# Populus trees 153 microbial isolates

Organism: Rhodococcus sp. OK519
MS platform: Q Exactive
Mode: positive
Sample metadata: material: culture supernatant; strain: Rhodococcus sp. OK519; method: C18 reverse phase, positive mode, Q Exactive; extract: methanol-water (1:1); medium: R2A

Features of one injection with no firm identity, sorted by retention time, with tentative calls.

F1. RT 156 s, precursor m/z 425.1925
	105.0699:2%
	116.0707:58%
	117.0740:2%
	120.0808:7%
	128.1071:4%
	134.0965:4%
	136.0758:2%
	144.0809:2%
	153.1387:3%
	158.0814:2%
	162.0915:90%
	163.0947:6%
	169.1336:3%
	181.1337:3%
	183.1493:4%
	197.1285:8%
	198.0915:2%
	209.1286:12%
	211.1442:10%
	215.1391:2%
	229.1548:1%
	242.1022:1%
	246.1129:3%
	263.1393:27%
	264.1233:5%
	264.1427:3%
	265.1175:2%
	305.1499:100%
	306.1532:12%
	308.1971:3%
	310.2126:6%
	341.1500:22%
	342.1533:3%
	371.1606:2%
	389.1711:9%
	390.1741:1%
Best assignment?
Losses from the precursor: C6H10O5 to 263.1393. Fragments: 305.1499 C16H21N2O4+, 162.0915 C10H12NO+. Ion C20H29N2O8+, likely [M+H]+ of C20H28N2O8; structure open. Estimated probability 0.78.

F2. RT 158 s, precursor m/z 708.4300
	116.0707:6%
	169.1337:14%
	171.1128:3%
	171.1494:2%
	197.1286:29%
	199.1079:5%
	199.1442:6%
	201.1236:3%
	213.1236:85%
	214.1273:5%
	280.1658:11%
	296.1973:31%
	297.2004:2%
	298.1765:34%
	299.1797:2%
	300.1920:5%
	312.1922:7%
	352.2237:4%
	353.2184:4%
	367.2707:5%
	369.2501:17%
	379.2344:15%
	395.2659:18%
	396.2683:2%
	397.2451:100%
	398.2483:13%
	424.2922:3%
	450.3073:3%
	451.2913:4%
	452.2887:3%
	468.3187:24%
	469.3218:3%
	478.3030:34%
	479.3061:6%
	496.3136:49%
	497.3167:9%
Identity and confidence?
[M+H]+ of C34H57N7O9; probably CC(C)C(NC(=O)C(NC(=O)C1CCCN1C(=O)C(N)C(C)O)C(C)C)C(=O)NC(C(=O)N1CCCC1C(=O)N1CCCC1C(=O)O)C(C)C or a near isomer. Likely class: Polypeptides. Estimated probability 0.80.
Structure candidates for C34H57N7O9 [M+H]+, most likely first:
  80% CC(C)C(NC(=O)C(NC(=O)C1CCCN1C(=O)C(N)C(C)O)C(C)C)C(=O)NC(C(=O)N1CCCC1C(=O)N1CCCC1C(=O)O)C(C)C
  20% something else

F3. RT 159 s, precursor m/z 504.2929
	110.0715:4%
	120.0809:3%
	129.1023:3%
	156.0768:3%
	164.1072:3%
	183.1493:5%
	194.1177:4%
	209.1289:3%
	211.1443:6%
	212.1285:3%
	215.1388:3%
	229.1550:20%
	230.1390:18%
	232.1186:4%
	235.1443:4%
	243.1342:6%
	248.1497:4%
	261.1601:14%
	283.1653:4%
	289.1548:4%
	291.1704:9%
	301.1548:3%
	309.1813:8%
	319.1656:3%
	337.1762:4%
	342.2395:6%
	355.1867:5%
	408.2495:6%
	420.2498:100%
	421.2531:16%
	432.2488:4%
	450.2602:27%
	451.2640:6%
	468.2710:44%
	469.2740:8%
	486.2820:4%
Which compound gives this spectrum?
Losses from the precursor: 2 H2O to 468.2710, 3 H2O to 450.2602. Formula candidates: C23H42N3O9+ 0.21. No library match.
